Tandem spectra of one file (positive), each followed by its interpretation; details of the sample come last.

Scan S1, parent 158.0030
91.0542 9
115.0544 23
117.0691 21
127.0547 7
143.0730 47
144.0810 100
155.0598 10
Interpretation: Unassigned. Retention time: 74 s.

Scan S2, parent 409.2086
86.0970 39 C5H12N+
87.0550 5 C3H7N2O+
98.0246 5 C4H4NO2+
110.0229 7
136.0753 28 C8H10NO+
138.0917 9 C8H12NO+
141.1022 32 C7H13N2O+
155.1180 58 C8H15N2O+
156.1215 9
165.0553 20 C9H9O3+
166.0862 7 C9H12NO2+
182.0802 17 C7H10N4O2+•
183.1139 41 C9H15N2O2+
200.1395 100 C9H18N3O2+
201.1441 11
211.1100 6
228.1329 7
375.1568 4
Interpretation: Tentatively Asn-Leu-Tyr, CC(C)CC(NC(=O)C(N)CC(N)=O)C(=O)NC(Cc1ccc(O)cc1)C(=O)O or a related isomer (C19H28N4O6, [M+H]+). Retention time: 150 s.
Ranked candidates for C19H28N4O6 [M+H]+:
- Asn-Leu-Tyr, CC(C)CC(NC(=O)C(N)CC(N)=O)C(=O)NC(Cc1ccc(O)cc1)C(=O)O, p=0.42
- Asn-Ile-Tyr, CCC(C)C(NC(=O)C(N)CC(N)=O)C(=O)NC(Cc1ccc(O)cc1)C(=O)O, p=0.10
- not listed, p=0.48

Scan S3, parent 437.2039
70.0664 11
86.0962 4 C5H12N+
110.0733 7
116.0702 16 C5H10NO2+
161.0711 4 C9H9N2O+
195.0758 81 C9H11N2O3+
196.0795 13
211.1119 5 C15H15O+
223.0715 100 C10H11N2O4+
224.0766 10
281.0784 4
294.1469 7
322.1370 10
409.2090 4 C19H29N4O6+
Interpretation: Ion formula probably C20H29N4O7+. Retention time: 150 s.

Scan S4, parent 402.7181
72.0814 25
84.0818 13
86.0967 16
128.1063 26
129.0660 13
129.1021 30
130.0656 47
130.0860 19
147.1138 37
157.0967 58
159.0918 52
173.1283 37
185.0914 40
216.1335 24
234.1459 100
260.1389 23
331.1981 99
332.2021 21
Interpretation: Fragments with one fitting formula: 173.1283 C8H17N2O2+, 159.0918 C10H11N2+, 130.0860 C6H12NO2+, 130.0656 C9H8N+, 129.1021 C6H13N2O+, 129.0660 C5H9N2O2+, 86.0967 C5H12N+, 72.0814 C4H10N+. Retention time: 155 s.

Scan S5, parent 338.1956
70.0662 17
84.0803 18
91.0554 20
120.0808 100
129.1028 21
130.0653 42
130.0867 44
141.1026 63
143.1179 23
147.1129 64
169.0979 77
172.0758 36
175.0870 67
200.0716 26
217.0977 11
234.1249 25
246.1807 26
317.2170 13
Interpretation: Fragments with one fitting formula: 147.1129 C6H15N2O2+, 143.1179 C7H15N2O+, 141.1026 C7H13N2O+, 130.0867 C6H12NO2+, 130.0653 C9H8N+, 129.1028 C6H13N2O+, 120.0808 C8H10N+. Retention time: 160 s.

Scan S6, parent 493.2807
112.1119 5 C7H14N+
119.0508 7
120.0574 10 C8H8O+•
129.1408 6
155.1177 25 C8H15N2O+
169.1345 6 C9H17N2O+
214.1915 6 C11H24N3O+
229.2023 29 C11H25N4O+
251.0717 21
265.0861 82 C17H13O3+
266.0913 12
322.1440 6 C20H20NO3+
348.1636 6
419.2004 9
450.2383 7 C26H32N3O4+
464.2545 21 C27H34N3O4+
476.2456 6
493.2819 100 precursor
Interpretation: Tentatively O=C1CC2NCCCNCCCCN(CCCN1)C(=O)C1c3c(cccc32)OC1c1ccc(O)cc1 or a related isomer (C28H36N4O4, [M+H]+). Retention time: 179 s.
Ranked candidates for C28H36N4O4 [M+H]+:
- O=C1C2c3cc(ccc3OC2c2ccc(O)cc2)C2CC(O)=NCCCN1CCCCNCCCN2, p=0.27
- O=C1CC2NCCCNCCCCN(CCCN1)C(=O)C=Cc1ccc(O)c(c1)Oc1ccc2cc1, p=0.15
- O=C1CC2NCCCNCCCCN(CCCN1)C(=O)C1c3c(cccc32)OC1c1ccc(O)cc1, p=0.14
- not listed, p=0.44

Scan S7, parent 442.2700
72.0806 10 C4H10N+
86.0979 6
107.0488 8 C7H7O+
112.1156 7
120.0796 10
121.0660 6
129.1022 9 C6H13N2O+
136.0751 9 C8H10NO+
159.0943 6
205.1338 20 C12H17N2O+
206.1179 100 C12H16NO2+
207.1185 15
220.1337 8 C13H18NO2+
276.2060 8
277.1926 14
280.1116 6
425.2438 6 C25H33N2O4+
442.2710 18 precursor
Interpretation: C25H36N3O4+; most likely C25H35N3O4 as [M+H]+. No structure assigned. Retention time: 186 s.
Ranked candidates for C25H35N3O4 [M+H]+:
- NCCCCN(CCCNC(=O)CCc1ccc(O)cc1)C(=O)CCc1ccc(O)cc1 (in silico), p=0.13
- O=C(CCc1ccc(O)cc1)NCCCCNCCCNC(=O)CCc1ccc(O)cc1 (in silico), p=0.05
- not listed, p=0.82

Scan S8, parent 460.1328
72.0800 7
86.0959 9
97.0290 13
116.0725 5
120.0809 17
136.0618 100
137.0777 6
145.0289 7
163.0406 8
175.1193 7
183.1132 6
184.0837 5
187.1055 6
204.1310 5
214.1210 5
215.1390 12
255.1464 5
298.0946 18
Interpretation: Fragments with one fitting formula: 136.0618 C5H6N5+, 120.0809 C8H10N+, 97.0290 C5H5O2+. Retention time: 195 s.

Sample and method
Organism: Acinonyx jubatus
Instrument: maXis
Run details: material: feces; health: unhealthy (liver necrosis syndrome or other condition); treatment: Special Beef diet
Data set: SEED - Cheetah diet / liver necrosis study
